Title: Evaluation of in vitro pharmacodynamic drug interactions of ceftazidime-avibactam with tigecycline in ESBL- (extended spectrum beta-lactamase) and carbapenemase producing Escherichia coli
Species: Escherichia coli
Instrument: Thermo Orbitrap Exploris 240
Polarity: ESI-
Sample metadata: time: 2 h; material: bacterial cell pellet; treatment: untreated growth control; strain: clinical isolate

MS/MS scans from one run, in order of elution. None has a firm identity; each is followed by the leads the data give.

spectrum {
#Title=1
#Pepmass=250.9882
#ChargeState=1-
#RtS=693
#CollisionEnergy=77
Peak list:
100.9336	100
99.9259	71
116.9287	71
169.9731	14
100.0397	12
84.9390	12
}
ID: Reads as inorganic or metal-containing ion. (p = 0.80)

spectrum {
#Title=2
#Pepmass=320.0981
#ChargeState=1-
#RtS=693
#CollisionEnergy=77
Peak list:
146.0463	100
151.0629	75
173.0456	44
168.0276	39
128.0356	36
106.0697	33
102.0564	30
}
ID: Likely magnesium adduct ion: MgC12H16N4O5-. (p = 0.50)

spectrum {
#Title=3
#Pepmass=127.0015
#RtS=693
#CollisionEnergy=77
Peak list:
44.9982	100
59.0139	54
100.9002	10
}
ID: Likely salt cluster ion: C3H4O4Na-. (p = 0.97)

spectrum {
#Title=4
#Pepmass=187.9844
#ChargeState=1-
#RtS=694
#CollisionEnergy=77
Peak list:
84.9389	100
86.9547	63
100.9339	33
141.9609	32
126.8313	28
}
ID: Reads as inorganic or metal-containing ion. (p = 0.80)

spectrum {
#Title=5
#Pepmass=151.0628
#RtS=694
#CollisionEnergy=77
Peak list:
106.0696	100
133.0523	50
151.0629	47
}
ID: Best ion formula, uncertain: C6H7N4O-. This scan alone may not settle the call. Much of the strong signal is not assigned to this ion.

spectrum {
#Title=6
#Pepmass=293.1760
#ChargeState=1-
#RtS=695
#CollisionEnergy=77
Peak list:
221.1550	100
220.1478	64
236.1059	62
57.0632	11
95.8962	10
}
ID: Formula candidates: C17H25O4- (80% of fragment height).

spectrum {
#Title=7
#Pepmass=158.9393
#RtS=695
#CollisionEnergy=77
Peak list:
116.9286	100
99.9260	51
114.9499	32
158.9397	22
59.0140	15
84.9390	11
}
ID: Reads as inorganic or metal-containing ion. (p = 0.80)

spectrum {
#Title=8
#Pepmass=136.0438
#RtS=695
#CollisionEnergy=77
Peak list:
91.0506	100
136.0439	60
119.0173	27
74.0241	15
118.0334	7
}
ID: Best ion formula, uncertain: C4H10NO2S-.

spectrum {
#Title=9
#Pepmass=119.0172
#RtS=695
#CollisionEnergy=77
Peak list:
119.0171	100 = precursor
76.9701	64 = CHO2S-
60.9754	18 = CHOS-
74.0241	14
59.9675	12
101.0069	7 = C4H5OS-
92.0128	6
}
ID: Best ion formula, uncertain: C4H7O2S-. Likely class: Sulfonyls. (p = 0.51)

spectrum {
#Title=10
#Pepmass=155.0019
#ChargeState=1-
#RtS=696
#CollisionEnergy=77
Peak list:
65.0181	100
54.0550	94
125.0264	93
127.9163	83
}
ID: Best ion formula, uncertain: C3H7O5S-. This scan alone may not settle the call. Much of the strong signal is not assigned to this ion.

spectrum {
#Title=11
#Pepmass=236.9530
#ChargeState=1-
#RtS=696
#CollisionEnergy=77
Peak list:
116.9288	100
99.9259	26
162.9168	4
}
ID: Reads as inorganic or metal-containing ion. This scan alone may not settle the call. (p = 0.78)

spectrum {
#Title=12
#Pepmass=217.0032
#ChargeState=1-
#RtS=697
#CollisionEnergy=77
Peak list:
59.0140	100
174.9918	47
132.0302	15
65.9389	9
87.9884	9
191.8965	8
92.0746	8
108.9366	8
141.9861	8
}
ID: Mass differences fit C2H2O to 174.9918.

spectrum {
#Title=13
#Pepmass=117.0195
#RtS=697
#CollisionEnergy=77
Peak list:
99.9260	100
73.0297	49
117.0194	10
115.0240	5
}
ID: Composition C4H5O4-; not identified further. The spectrum may be mixed.

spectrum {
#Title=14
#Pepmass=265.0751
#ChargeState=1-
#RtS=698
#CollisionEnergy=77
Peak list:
59.0140	100 = C2H3O2-
143.9974	27
200.0443	27
64.9629	27
}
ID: Best ion formula, uncertain: C10H17O6S-. This scan alone may not settle the call. (p = 0.78)

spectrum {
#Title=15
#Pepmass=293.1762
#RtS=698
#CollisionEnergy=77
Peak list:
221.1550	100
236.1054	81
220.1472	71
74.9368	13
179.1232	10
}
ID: Formula candidates: C17H25O4- (80% of fragment height).
